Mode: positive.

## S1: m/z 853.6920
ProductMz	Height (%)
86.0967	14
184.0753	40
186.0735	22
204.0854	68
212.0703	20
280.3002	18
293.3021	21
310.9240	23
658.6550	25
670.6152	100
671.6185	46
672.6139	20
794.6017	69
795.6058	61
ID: Low-mass fragments fit 86.0967 C5H12N+. tR 6.5 min.

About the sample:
Source: Cutibacterium acnes
Mass spectrometer: maXis
This injection: strain: Propionibacterium acnes HL036PA2; material: bacterial culture; method: polar C18 reverse phase, positive ESI, maXis Q-ToF; time: 72 h anaerobic incubation; extract: methanol; medium: fecal culture medium with bile salts
Project: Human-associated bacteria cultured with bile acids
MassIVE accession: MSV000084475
